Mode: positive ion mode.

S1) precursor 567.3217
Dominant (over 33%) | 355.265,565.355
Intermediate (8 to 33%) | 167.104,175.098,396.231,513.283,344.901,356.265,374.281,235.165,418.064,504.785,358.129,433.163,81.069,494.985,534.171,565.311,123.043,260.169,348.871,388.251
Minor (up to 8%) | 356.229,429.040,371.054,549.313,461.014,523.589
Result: Best ion formula, uncertain: C30H47O10+. A better scan would help confirm this. Retention 196 s.
Annotated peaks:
81.069 = C6H9+
123.043 = C7H7O2+
175.098 = C8H15O4+
355.265 = C24H35O2+
513.283 = C30H41O7+

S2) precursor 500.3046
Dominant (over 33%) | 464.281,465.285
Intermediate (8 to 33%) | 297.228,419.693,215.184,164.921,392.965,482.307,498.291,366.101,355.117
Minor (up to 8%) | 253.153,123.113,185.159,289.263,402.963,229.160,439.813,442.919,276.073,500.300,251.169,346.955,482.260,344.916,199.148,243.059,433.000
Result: [M+H]+ of C26H45NO6S; a weak lead is Taurodeoxycholic acid, CC(CCC(=O)NCCS(=O)(=O)O)C1CCC2C3CCC4CC(O)CCC4(C)C3CC(O)C12C or something close to it. Likely class: Steroids and steroid derivatives. Retention 211 s.
Candidates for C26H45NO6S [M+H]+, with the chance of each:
36% Taurodeoxycholic acid, CC(CCC(=O)NCCS(=O)(=O)O)C1CCC2C3CCC4CC(O)CCC4(C)C3CC(O)C12C
64% other
Annotated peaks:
199.148 = C15H19+
215.184 = C13H27S+
251.169 = C12H27O3S+
297.228 = C18H33OS+
464.281 = C26H42NO4S+
500.300 = C26H46NO6S+ precursor

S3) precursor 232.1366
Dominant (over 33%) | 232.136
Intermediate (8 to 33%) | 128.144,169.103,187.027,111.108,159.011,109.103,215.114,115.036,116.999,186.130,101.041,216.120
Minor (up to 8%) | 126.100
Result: Losses from the precursor: CH2O2 to 186.130. Fragments with one fitting formula: 128.144 C8H18N+. Retention 190 s.

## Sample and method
Species: Homo sapiens
Mass spectrometer: maXis
Preparation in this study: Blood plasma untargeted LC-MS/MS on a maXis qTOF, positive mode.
Run details: material: blood plasma; method: LC-MS/MS positive mode maXis; treatment: probe drugs (omeprazole, dextromethorphan, caffeine, midazolam); time: 360 min after dosing; clinical group: before antibiotics
Data set: INN - Drug Metabolism Blood
Tags: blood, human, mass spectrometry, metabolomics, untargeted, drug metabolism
